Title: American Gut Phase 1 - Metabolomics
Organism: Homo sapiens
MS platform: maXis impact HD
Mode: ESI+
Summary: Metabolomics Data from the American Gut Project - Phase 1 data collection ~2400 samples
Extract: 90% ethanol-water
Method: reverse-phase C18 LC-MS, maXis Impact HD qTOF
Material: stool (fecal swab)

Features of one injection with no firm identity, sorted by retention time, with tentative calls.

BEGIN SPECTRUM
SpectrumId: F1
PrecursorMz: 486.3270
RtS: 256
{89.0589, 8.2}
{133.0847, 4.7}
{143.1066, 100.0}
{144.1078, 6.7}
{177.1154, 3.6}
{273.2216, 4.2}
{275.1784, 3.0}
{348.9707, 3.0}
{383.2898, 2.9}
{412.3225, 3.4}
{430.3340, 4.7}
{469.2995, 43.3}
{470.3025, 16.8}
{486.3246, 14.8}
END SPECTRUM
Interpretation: [M+NH4]+ of C22H44O10; best candidate, uncertain: CCCCCC(=O)OCCOCCOCCOCCOCCOCCOCCOCCO. Estimated probability 0.56.
Possible structures for C22H44O10 [M+NH4]+ (probability): CCCCCC(=O)OCCOCCOCCOCCOCCOCCOCCOCCO 0.56; other 0.44
Annotated peaks: 89.0589 C4H9O2+; 133.0847 C6H13O3+; 143.1066 C8H15O2+; 469.2995 C22H45O10+ loss of NH3; 486.3246 C22H48NO10+ (precursor)

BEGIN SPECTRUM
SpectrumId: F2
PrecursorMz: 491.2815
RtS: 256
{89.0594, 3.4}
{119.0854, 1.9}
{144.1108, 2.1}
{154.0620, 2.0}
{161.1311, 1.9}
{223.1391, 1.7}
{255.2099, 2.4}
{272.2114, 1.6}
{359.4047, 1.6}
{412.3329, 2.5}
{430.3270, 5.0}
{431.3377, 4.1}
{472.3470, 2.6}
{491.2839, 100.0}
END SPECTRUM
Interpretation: Ion formula C22H44NaO10+; adduct and structure open. Another ion of the same compound would help confirm this.

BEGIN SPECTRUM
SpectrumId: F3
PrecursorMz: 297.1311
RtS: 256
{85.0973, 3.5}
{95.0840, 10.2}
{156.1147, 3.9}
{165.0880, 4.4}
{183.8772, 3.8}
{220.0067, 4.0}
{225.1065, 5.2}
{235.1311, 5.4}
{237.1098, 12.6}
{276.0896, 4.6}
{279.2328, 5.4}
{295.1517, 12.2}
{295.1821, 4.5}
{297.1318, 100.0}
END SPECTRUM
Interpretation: Ion formula probably C13H22NaO6+.

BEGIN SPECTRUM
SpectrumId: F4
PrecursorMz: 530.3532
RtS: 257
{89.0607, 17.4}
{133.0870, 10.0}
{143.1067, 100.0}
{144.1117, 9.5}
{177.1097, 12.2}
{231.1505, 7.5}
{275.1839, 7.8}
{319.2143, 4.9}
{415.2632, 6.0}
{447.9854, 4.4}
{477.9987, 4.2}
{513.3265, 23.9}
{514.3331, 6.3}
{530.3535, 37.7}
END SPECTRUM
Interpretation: C24H52NO11+; most likely C24H48O11 as [M+NH4]+. No structure assigned. Class: Fatty Acyls. A better scan would help confirm this. Estimated probability 0.92.
Possible structures for C24H48O11 [M+NH4]+ (probability): CCCCCC(=O)OCCOCCOCCOCCOCCOCCOCCOCCOCCO 0.39; CCC(C)CC(=O)OCCOCCOCCOCCOCCOCCOCCOCCOCCO (in silico) 0.06; other 0.55
Annotated peaks: 143.1067 C8H15O2+; 275.1839 C14H27O5+; 513.3265 C24H49O11+ loss of NH3; 530.3535 C24H52NO11+ (precursor)

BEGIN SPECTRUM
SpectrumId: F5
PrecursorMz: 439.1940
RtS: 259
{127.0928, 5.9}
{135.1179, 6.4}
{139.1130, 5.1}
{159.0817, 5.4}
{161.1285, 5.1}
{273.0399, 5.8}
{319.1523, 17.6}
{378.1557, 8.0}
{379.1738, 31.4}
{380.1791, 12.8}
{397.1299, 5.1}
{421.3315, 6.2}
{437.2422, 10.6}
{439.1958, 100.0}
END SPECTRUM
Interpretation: Ion formula probably C20H32NaO9+.

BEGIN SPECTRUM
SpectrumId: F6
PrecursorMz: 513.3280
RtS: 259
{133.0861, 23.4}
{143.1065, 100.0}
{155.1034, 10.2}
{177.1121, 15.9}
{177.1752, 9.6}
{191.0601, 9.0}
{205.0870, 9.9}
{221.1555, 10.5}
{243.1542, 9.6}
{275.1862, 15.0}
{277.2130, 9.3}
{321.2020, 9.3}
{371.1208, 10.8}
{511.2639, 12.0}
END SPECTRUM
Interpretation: Ion formula probably C24H49O11+. Estimated probability 0.60.
Possible structures for C24H48O11 [M+H]+ (probability): CCC(C)(C)C(=O)OCCOCCOCCOCCOCCOCCOCCOCCOCCO 0.12; other 0.88
Annotated peaks: 133.0861 C6H13O3+; 143.1065 C8H15O2+; 177.1121 C8H17O4+; 275.1862 C14H27O5+

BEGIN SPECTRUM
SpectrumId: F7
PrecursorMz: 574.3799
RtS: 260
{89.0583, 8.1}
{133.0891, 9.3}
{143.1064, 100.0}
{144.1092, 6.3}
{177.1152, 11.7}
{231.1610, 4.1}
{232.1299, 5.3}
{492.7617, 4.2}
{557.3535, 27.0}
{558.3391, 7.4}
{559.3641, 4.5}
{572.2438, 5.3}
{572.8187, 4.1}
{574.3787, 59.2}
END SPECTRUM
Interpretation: [M+NH4]+ of C26H52O12; best candidate, uncertain: CCCCCC(=O)OCCOCCOCCOCCOCCOCCOCCOCCOCCOCCO. Class: Fatty Acyls. Estimated probability 0.65.
Possible structures for C26H52O12 [M+NH4]+ (probability): CCCCCC(=O)OCCOCCOCCOCCOCCOCCOCCOCCOCCOCCO 0.65; CCC(C)(C)C(=O)OCCOCCOCCOCCOCCOCCOCCOCCOCCOCCO 0.04; other 0.31
Annotated peaks: 143.1064 C8H15O2+; 177.1152 C11H15NO+•; 557.3535 C26H53O12+ loss of NH3; 574.3787 C26H56NO12+ (precursor)

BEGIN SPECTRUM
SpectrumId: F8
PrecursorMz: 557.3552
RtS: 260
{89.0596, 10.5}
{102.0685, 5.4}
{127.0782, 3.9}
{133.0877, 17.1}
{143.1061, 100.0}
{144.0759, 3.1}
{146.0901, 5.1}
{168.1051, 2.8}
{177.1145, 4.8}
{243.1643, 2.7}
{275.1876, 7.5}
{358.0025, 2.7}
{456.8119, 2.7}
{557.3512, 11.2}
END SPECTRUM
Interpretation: Ion formula C26H53O12+; adduct and structure open. A better scan would help confirm this. Estimated probability 0.95.
Annotated peaks: 89.0596 C4H9O2+; 143.1061 C8H15O2+; 557.3512 C26H53O12+ (precursor)

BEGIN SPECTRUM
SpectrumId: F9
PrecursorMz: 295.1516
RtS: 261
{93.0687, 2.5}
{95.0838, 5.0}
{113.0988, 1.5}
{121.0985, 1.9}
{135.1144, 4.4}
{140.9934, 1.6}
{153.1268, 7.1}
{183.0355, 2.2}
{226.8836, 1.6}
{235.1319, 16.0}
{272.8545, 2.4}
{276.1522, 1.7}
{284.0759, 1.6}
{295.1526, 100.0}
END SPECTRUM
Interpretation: C14H24NaO5+; most likely C14H24O5 as [M+Na]+. No structure assigned. Estimated probability 0.73.
Possible structures for C14H24O5 [M+Na]+ (probability): CC(=O)OC1CC(C(C)(C)O)C(OC(C)=O)CC1C 0.19; CC(=O)OCC(C)(OC(C)=O)C1CCC(CO)CC1 (in silico) 0.04; other 0.77
Annotated peaks: 153.1268 C10H17O+; 235.1319 C14H19O3+ loss of H5NaO2; 295.1526 C14H24NaO5+ (precursor)

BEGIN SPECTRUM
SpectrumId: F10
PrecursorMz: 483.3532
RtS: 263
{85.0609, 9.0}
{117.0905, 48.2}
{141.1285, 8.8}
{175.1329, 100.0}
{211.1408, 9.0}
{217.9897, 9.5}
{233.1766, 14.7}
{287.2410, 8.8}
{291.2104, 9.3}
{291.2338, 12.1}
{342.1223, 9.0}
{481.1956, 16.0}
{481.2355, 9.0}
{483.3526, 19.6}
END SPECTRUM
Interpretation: [M+H]+ of C24H50O9, probably PPG (8), CC(O)COC(C)COC(C)COC(C)COC(C)COC(C)COC(C)COC(C)CO. Estimated probability 0.82.
Possible structures for C24H50O9 [M+H]+ (probability): PPG (8), CC(O)COC(C)COC(C)COC(C)COC(C)COC(C)COC(C)COC(C)CO 0.82; CC(O)COC(C)COC(C)COC(C)COCC(C)OCC(C)OCC(C)OCC(C)O 0.04; other 0.14
Annotated peaks: 117.0905 C6H13O2+; 175.1329 C9H19O3+; 483.3526 C24H51O9+ (precursor)

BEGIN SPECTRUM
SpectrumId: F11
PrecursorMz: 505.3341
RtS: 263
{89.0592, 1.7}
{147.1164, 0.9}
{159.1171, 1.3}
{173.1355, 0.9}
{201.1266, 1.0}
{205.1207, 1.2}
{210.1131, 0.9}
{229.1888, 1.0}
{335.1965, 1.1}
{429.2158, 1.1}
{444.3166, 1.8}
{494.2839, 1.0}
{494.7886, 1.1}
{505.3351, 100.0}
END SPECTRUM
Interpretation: Ion formula C24H50NaO9+; adduct and structure open. Another ion of the same compound would help confirm this.

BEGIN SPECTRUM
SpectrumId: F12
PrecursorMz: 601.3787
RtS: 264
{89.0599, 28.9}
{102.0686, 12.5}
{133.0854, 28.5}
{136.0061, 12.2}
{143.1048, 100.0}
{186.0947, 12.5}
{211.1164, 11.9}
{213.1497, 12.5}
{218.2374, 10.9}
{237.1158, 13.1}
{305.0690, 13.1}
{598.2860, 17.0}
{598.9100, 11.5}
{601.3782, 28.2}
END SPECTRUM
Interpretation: Ion formula probably C28H57O13+. A better scan would help confirm this. Much of the strong signal is not assigned to this ion.

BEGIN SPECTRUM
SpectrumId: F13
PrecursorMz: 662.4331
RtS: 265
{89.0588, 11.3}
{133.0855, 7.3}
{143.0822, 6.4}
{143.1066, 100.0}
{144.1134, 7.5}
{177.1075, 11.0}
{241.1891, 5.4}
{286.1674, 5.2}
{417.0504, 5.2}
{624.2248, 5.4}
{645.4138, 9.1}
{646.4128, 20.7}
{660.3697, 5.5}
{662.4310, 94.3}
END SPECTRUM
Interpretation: Ion formula probably C30H64NO14+. Estimated probability 0.58.
Annotated peaks: 89.0588 C4H9O2+; 133.0855 C6H13O3+; 143.1066 C8H15O2+; 662.4310 C30H64NO14+ (precursor)

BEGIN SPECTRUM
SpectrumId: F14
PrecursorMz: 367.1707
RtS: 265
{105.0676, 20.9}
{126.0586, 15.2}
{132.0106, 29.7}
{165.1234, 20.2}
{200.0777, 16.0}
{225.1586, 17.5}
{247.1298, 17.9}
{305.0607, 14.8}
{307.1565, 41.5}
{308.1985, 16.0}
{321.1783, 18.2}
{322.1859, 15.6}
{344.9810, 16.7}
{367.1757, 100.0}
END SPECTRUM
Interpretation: No annotation.

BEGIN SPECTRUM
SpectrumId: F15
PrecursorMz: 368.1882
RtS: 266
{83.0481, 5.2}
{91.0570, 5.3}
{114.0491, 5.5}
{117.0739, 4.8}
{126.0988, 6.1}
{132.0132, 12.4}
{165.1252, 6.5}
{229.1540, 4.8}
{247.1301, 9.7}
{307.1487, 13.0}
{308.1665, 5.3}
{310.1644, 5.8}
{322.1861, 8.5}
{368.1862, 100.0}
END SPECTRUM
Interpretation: Ion formula C19H30NO4S+; adduct and structure open. A better scan would help confirm this.

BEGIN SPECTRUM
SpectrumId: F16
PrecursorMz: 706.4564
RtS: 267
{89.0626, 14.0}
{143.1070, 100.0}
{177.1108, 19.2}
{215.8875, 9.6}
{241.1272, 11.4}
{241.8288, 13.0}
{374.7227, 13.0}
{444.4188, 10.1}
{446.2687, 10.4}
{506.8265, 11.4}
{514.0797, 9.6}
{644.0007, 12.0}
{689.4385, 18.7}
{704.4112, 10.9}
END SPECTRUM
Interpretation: Ion formula probably C32H68NO15+. A better scan would help confirm this. Estimated probability 0.81.
Annotated peaks: 143.1070 C8H15O2+; 177.1108 C8H17O4+; 241.1272 C9H21O7+; 444.4188 C30H54NO+

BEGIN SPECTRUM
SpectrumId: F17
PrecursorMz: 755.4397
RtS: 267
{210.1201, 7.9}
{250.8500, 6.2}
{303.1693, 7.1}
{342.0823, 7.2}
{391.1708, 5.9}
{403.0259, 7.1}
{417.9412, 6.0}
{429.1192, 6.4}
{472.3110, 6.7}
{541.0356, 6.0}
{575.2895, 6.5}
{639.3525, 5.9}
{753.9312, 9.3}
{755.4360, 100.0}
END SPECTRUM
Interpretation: Ion formula probably C34H68NaO16+. Another ion of the same compound would help confirm this.

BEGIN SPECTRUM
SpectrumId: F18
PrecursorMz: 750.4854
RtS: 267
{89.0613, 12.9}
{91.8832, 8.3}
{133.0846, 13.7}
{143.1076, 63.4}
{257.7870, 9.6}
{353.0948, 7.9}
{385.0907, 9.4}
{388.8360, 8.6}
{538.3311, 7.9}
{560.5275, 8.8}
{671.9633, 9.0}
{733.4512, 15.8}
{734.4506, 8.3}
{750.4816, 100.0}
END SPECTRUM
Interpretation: Ion formula probably C34H72NO16+. A better scan would help confirm this.

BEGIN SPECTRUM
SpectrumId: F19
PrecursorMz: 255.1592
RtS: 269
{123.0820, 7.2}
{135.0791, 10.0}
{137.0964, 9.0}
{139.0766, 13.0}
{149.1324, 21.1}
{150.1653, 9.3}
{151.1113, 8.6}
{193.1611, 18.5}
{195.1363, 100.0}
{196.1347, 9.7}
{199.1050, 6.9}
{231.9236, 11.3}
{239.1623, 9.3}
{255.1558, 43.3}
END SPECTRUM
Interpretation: Ion formula C14H23O4+; adduct and structure open. A better scan would help confirm this.

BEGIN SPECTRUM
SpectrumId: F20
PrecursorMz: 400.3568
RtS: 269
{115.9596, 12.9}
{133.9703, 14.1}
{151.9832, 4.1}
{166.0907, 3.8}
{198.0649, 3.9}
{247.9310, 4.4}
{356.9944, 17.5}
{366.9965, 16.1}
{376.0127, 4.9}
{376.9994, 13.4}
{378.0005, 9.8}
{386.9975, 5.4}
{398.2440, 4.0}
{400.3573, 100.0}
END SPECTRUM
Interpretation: Ion formula probably C27H46NO+. A better scan would help confirm this.

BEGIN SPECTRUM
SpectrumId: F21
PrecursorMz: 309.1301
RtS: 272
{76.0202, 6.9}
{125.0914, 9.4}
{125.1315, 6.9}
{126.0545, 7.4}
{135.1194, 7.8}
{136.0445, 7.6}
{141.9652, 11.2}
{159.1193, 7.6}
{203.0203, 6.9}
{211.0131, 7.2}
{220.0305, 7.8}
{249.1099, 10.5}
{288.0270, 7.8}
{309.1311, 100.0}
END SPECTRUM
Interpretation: Ion formula probably C14H22NaO6+. A better scan would help confirm this.

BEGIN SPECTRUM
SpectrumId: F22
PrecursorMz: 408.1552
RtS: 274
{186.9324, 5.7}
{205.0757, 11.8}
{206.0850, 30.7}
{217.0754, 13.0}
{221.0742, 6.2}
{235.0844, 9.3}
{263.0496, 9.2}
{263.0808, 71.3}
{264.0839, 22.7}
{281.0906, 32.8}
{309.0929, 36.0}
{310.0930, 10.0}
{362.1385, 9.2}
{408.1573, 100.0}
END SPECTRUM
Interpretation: C22H22N3O5+; most likely C22H21N3O5 as [M+H]+. No structure assigned. A better scan would help confirm this. Estimated probability 0.80.
Possible structures for C22H21N3O5 [M+H]+ (probability): CC(C)C(NC(=O)c1cc2c([nH]c3ccccc32)c(-c2ccc(CO)o2)n1)C(=O)O (in silico) 0.15; other 0.85
Annotated peaks: 205.0757 C14H9N2+; 217.0754 C15H9N2+; 235.0844 C12H13NO4+•; 263.0808 C16H11N2O2+; 281.0906 C16H13N2O3+; 310.0930 C17H14N2O4+•; 408.1573 C22H22N3O5+ (precursor)

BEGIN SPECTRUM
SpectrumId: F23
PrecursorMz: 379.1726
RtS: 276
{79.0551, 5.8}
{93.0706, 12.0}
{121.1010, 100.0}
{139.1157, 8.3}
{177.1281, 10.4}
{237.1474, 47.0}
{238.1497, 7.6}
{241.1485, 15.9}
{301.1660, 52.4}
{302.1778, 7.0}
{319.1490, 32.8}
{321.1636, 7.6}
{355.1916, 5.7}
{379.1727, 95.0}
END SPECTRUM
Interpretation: Ion formula probably C20H27O7+. A better scan would help confirm this. Estimated probability 0.80.
Annotated peaks: 93.0706 C7H9+; 121.1010 C9H13+; 177.1281 C12H17O+; 237.1474 C14H21O3+; 379.1727 C20H27O7+ (precursor)

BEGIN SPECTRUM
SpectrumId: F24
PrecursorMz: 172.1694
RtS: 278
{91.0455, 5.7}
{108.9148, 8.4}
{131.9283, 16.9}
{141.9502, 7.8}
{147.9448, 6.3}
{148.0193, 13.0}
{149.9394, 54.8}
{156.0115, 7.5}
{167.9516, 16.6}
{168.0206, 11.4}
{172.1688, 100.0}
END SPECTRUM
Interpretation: Ion formula C10H22NO+; adduct and structure open. A better scan would help confirm this.

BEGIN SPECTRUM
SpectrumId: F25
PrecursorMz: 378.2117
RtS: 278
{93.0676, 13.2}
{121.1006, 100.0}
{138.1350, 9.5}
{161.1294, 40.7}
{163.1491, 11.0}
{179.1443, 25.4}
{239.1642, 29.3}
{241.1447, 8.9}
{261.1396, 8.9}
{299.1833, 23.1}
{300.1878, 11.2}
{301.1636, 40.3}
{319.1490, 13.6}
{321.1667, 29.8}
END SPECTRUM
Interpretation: Ion formula probably C17H32NO8+. A better scan would help confirm this. Estimated probability 0.86.
Annotated peaks: 121.1006 C9H13+; 239.1642 C14H23O3+; 299.1833 C16H27O5+ loss of CH5NO3; 301.1636 C15H25O6+ loss of C2H7NO2

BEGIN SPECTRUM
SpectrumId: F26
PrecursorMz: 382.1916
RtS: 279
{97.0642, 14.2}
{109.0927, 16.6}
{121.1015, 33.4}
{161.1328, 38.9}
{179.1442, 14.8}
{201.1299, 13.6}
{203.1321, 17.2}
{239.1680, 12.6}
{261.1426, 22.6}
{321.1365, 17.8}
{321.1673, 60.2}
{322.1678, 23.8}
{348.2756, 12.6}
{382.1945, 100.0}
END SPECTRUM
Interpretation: Ion formula probably C18H30NaO7+. What was isolated is the M+1 isotope of that ion.

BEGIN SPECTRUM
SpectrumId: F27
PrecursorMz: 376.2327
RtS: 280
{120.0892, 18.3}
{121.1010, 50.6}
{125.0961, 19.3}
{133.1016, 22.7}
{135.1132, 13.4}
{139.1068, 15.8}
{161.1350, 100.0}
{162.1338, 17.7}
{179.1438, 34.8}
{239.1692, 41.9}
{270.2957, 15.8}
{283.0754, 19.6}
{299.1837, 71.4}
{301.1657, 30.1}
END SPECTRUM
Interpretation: Ion formula C18H34NO7+; adduct and structure open. A better scan would help confirm this.

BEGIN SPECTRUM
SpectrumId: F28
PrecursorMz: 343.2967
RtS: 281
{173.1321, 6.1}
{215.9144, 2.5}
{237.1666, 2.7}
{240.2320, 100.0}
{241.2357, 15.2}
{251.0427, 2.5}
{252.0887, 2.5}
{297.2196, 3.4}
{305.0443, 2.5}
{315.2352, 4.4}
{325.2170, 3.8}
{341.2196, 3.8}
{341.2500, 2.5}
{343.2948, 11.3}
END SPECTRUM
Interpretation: Ion formula probably C19H39N2O3+. Estimated probability 0.90.
Annotated peaks: 173.1321 C13H17+; 240.2320 C15H30NO+; 343.2948 C19H39N2O3+ (precursor)

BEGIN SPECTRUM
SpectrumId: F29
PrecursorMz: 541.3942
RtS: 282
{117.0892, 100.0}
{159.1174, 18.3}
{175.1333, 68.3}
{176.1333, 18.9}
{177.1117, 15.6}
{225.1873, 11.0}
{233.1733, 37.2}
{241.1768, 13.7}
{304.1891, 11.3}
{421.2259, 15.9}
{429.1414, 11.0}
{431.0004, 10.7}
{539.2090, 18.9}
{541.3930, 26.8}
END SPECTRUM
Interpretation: Ion formula C27H57O10+; adduct and structure open. Much of the strong signal is not assigned to this ion.
